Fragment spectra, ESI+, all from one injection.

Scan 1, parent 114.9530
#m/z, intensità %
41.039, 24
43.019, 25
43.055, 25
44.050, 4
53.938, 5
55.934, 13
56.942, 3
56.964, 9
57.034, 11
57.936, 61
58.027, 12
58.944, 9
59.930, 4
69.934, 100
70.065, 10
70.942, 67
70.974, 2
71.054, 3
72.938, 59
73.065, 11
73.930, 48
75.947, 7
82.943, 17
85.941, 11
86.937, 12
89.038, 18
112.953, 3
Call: Likely inorganic or metal-containing ion.

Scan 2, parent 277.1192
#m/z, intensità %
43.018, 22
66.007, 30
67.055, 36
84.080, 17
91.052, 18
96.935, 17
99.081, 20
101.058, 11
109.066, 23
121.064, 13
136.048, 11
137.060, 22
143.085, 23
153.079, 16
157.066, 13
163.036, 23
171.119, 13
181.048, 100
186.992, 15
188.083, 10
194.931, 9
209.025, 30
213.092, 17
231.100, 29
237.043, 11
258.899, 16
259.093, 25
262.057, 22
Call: Formula candidates: C14H17N2O4+ (score 0.25, explains 53%). Fragments with one fitting formula: 143.085 C11H11+, 84.080 C5H10N+, 67.055 C5H7+, 43.018 C2H3O+. Possible markers: 84.080 (lysine or pipecolate immonium).

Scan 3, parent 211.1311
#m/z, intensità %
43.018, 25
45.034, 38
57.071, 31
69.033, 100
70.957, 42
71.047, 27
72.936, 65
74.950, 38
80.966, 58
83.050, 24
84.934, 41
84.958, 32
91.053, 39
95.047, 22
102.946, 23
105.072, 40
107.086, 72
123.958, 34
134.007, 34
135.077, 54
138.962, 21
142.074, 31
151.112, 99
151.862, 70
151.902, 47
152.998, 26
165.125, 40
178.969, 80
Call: Losses from the precursor: CH2O2 to 165.125. Fragments with one fitting formula: 57.071 C4H9+, 45.034 C2H5O+, 43.018 C2H3O+.

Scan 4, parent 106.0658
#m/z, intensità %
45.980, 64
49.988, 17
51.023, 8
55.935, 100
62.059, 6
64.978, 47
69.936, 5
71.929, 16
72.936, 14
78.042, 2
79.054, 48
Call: Losses from the precursor: HCN to 79.054. Fragments with one fitting formula: 79.054 C6H7+, 51.023 C4H3+.

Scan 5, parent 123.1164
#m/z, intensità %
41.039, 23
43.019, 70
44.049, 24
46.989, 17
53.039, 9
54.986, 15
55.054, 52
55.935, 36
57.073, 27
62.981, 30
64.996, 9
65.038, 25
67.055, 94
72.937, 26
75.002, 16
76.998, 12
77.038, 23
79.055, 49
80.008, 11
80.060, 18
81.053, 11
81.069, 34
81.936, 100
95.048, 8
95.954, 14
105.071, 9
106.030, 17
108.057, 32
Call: Ion formula probably C9H15+. Much of the strong signal is not assigned to this ion.

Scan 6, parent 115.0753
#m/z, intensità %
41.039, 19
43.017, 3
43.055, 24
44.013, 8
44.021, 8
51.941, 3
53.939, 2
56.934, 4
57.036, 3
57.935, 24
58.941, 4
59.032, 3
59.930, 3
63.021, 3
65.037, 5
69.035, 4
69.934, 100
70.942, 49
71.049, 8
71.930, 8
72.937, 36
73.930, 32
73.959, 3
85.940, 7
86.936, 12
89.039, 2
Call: Fragments with one fitting formula: 43.055 C3H7+, 41.039 C3H5+.

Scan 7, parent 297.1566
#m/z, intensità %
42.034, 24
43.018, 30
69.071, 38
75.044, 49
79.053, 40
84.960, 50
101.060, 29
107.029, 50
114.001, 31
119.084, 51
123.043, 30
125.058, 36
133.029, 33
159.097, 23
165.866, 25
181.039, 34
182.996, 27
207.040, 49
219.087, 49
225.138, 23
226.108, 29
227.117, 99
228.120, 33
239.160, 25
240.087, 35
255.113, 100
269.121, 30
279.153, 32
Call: Fragments with one fitting formula: 75.044 C3H7O2+, 69.071 C5H9+, 43.018 C2H3O+, 42.034 C2H4N+.

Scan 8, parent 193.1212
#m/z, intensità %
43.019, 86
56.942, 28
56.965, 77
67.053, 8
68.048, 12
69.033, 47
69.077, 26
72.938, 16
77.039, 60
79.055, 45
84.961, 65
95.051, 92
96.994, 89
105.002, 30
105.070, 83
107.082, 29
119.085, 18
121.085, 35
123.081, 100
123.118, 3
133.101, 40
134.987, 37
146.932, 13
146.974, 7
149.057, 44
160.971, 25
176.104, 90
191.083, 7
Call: Ion formula probably C12H17O2+. The call may need more than this one scan.

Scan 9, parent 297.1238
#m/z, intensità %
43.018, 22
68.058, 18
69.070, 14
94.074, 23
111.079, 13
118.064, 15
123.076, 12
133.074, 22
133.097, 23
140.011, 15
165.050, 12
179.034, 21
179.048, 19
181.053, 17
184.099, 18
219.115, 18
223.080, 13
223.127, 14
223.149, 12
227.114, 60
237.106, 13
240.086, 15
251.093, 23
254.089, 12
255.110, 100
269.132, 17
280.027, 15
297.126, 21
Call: Ion formula probably C17H17N2O3+.

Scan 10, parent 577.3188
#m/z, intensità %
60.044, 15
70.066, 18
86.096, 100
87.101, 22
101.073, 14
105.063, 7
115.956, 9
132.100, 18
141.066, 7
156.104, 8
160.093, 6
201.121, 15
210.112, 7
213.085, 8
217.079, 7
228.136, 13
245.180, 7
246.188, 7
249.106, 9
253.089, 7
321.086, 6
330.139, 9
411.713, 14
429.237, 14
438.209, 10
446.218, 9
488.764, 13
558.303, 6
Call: Fragments with one fitting formula: 86.096 C5H12N+, 70.066 C4H8N+, 60.044 C2H6NO+. Possible markers: 86.096 (leucine or isoleucine immonium), 70.066 (proline immonium).

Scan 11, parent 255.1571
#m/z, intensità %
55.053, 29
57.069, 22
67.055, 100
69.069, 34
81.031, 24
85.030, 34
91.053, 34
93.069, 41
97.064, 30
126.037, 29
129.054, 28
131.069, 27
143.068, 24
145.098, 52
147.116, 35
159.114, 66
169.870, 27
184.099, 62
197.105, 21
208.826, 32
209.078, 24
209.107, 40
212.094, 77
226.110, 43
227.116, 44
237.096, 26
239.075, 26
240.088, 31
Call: Ion formula probably C12H24NaO4+.

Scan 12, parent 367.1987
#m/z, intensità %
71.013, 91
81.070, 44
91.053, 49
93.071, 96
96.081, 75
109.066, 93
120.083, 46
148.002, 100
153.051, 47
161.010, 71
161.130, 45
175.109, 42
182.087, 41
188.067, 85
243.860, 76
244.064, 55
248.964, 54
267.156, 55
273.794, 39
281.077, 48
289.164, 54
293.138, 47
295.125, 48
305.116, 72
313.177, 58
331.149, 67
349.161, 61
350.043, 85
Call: Fragments with one fitting formula: 109.066 C7H9O+, 96.081 C6H10N+, 81.070 C6H9+, 71.013 C3H3O2+.

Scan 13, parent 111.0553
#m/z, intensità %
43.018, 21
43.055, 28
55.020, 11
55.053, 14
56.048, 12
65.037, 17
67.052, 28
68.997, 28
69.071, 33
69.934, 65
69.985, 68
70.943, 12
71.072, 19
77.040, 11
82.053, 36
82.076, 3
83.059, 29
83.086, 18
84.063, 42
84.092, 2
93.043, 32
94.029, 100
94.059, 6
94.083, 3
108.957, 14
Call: Likely formula C5H6N2O ([M+H]+, ion C5H7N2O+). Much of the strong signal is not assigned to this ion.

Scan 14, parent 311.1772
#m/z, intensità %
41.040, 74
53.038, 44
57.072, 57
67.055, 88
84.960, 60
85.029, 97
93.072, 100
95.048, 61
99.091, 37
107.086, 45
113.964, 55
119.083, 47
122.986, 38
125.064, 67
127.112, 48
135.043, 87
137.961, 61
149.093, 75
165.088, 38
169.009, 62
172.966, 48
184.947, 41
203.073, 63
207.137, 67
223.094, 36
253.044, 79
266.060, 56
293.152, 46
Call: Fragments with one fitting formula: 127.112 C8H15O+, 107.086 C8H11+, 99.091 C5H11N2+, 85.029 C4H5O2+, 67.055 C5H7+, 53.038 C4H5+.

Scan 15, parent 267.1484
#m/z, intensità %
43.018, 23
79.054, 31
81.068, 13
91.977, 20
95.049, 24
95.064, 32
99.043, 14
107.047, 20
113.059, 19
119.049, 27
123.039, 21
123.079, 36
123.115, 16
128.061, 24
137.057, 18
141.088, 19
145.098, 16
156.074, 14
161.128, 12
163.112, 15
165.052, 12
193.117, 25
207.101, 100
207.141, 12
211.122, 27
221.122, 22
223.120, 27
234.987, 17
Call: Fragments with one fitting formula: 79.054 C6H7+, 43.018 C2H3O+.

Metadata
Sample origin: Homo sapiens
Acquired on: 6545 Q-TOF LC/MS
Project: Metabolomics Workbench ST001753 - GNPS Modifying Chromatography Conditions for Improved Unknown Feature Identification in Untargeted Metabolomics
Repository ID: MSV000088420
